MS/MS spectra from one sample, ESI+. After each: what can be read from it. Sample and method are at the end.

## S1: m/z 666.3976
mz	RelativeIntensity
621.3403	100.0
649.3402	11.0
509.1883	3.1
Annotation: Precursor loses C2H7N to 621.3403. Candidate ion formulas, none certain: C32H61NO11P+ 0.19; C39H56NO8+ 0.13. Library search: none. Retention 5.3 min.

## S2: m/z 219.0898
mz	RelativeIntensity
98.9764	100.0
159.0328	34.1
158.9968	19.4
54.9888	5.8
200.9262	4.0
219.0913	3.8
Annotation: Likely metal adduct ion. Retention 14.9 min.

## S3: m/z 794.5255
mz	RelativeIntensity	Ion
794.5275	100.0	precursor
712.5387	16.3
735.4540	14.8	C39H69NaO9P+ loss of C3H9N
611.4651	9.2
184.0740	3.7
653.4608	3.5
735.4897	2.7
529.4718	2.3
652.4563	1.6
777.5212	1.5
736.5706	1.4
790.4914	1.2
780.5664	1.2
711.5427	1.1
Annotation: The ion is C42H78NNaO9P+. Retention 5.4 min.

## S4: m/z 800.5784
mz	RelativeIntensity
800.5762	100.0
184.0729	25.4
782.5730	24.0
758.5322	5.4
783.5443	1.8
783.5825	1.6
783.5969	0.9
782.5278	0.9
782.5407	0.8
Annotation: Precursor loses H2O to 782.5730, C3H6 to 758.5322. No confident formula. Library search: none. Retention 6.2 min.

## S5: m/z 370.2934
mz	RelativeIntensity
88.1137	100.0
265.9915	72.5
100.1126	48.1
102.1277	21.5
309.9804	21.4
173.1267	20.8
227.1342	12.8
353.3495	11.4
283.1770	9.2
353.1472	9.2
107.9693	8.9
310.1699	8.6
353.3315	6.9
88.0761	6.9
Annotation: Fragments with one fitting formula: 102.1277 C6H16N+, 100.1126 C6H14N+, 88.0761 C4H10NO+. No confident formula. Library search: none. Retention 15.6 min.

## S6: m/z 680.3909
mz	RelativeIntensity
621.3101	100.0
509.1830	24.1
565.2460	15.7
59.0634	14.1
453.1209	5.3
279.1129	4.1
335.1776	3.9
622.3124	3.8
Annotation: Candidate ion formulas, none certain: C36H59NO9P+ 0.22. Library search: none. Retention 4.7 min.

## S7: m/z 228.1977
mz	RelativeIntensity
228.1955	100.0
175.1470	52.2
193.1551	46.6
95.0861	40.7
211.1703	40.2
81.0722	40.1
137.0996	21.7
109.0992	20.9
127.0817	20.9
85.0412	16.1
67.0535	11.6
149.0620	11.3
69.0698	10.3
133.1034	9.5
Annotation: Fragments with one fitting formula: 95.0861 C7H11+, 69.0698 C5H9+. No confident formula. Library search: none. Retention 3.3 min.

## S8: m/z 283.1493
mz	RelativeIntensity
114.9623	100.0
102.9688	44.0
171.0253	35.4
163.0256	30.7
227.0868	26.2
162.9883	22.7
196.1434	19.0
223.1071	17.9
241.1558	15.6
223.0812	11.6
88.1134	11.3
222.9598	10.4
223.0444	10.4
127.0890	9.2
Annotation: C12H28O3PS+; most likely C12H27O3PS as [M+H]+. No structure assigned. Retention 13.1 min.

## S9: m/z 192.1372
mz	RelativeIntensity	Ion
192.1393	100.0	precursor
88.1120	37.9	C5H14N+ loss of C7H4O
105.0711	30.6	C8H9+ loss of C4H9NO
133.0651	26.9	C9H9O+ loss of C3H9N
150.0682	8.0
79.0568	5.8
157.0880	5.8
62.9851	5.4
151.0264	5.3
150.0960	5.3
103.0559	5.0
77.0398	4.8
105.0359	4.4
147.9597	4.0
Annotation: C12H18NO+; most likely C12H17NO as [M+H]+. No structure assigned. Retention 17.8 min.

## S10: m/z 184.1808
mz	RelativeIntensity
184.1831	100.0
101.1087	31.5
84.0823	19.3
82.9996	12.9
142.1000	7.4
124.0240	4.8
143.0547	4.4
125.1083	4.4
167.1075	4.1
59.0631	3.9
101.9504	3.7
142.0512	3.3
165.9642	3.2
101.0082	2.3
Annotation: Precursor loses C3H9N to 125.1083. Fragments with one fitting formula: 125.1083 C7H13N2+. No confident formula. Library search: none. Retention 17.0 min.

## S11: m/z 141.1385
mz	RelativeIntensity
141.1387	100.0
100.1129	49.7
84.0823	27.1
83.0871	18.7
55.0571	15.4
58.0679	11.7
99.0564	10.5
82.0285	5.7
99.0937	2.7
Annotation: Best ion formula, uncertain: C8H17N2+. Retention 11.8 min.

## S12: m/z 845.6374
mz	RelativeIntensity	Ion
787.6003	100.0	C43H84N2O8P+ loss of C3H6O
845.6361	35.9	precursor
184.0733	15.6	C5H15NO4P+
786.5967	11.2
Annotation: Best ion formula, uncertain: C46H90N2O9P+. Another ion of the same compound would help confirm this. Retention 6.8 min.

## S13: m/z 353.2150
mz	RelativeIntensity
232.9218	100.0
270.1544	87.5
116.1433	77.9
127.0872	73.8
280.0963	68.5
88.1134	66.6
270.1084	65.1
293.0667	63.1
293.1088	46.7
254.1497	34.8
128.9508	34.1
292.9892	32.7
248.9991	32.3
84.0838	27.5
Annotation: Fragments with one fitting formula: 127.0872 C6H11N2O+, 116.1433 C7H18N+. No confident formula. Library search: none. Retention 15.8 min.

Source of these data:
Run type: pooled QC
Method: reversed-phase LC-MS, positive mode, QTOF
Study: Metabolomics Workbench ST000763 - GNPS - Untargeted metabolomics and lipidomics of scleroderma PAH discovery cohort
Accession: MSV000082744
